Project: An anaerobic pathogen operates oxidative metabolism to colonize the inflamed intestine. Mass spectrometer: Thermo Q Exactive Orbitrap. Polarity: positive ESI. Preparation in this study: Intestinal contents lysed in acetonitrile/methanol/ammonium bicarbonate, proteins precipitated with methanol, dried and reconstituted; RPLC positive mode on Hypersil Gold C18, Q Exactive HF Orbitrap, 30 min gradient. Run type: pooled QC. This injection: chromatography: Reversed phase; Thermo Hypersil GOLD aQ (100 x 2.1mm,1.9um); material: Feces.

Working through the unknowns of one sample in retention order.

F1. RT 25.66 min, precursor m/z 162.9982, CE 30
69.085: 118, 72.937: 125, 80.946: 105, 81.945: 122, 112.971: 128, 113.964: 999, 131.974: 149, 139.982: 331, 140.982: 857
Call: Likely inorganic or metal-containing ion. Estimated probability 0.65.

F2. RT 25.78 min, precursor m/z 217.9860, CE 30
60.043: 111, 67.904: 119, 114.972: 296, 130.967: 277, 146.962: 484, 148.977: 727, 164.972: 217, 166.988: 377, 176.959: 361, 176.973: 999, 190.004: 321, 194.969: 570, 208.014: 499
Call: Likely inorganic or metal-containing ion. Estimated probability 0.80. The spectrum may be mixed.

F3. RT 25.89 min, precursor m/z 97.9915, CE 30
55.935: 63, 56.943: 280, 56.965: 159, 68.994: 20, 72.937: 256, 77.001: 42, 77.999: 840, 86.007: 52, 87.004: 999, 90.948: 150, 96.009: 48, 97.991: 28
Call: Probably not a sample metabolite as such: magnesium adduct ion, MgC2H4NS+. Estimated probability 0.91. The spectrum may be mixed.

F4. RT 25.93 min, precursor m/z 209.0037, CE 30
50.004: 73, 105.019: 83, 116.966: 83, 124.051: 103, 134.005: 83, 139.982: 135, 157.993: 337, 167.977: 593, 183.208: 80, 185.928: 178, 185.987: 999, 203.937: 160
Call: Likely inorganic or metal-containing ion. Estimated probability 0.80.

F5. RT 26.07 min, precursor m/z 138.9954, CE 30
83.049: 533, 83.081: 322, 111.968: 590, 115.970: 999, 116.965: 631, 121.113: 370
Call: Likely inorganic or metal-containing ion. Estimated probability 0.80. The spectrum may be mixed.

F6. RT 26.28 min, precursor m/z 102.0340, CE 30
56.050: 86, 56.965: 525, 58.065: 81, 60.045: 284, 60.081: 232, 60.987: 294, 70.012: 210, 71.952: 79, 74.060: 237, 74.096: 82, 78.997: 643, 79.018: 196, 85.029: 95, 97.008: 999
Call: No confident match or formula. The spectrum may be mixed.

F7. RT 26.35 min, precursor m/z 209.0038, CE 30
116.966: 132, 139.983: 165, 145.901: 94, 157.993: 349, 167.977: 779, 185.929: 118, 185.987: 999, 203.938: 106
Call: Likely inorganic or metal-containing ion. Estimated probability 0.80.

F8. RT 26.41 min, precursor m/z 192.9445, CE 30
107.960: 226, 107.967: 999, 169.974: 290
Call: Likely inorganic or metal-containing ion. Estimated probability 0.80.

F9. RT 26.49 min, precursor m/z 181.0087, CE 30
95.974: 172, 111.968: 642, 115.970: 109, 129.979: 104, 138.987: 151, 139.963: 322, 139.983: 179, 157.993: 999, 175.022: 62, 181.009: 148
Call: Likely inorganic or metal-containing ion. Estimated probability 0.80. The spectrum may be mixed.

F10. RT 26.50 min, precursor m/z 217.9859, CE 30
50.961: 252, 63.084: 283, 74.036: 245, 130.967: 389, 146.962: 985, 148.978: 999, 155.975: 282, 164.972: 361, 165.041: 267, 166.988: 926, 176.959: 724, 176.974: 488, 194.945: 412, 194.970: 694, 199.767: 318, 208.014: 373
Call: Likely inorganic or metal-containing ion. Estimated probability 0.80. The spectrum may be mixed.

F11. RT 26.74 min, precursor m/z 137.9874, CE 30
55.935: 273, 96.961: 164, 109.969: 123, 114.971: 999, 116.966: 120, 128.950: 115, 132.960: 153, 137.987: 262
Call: Likely inorganic or metal-containing ion. Estimated probability 0.80.

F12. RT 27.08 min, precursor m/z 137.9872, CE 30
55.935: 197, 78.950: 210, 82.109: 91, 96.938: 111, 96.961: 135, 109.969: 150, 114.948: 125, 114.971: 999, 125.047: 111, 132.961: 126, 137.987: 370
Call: Likely inorganic or metal-containing ion. Estimated probability 0.80.

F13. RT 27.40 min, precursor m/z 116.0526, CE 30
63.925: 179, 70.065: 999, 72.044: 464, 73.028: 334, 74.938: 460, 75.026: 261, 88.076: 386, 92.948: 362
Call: Low-mass fragments fit 70.065 C4H8N+.

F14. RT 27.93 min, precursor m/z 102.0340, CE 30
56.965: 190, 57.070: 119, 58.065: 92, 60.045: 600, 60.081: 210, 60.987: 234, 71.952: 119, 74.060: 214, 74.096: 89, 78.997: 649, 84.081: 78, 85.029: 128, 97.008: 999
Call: Unassigned. The spectrum may be mixed.

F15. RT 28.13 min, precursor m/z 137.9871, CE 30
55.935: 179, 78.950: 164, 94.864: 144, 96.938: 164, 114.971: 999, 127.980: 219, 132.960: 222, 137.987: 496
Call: Likely inorganic or metal-containing ion. Estimated probability 0.80.

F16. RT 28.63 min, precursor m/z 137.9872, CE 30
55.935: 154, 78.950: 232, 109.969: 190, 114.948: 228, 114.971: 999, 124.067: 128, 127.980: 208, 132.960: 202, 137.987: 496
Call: Likely inorganic or metal-containing ion. Estimated probability 0.80.
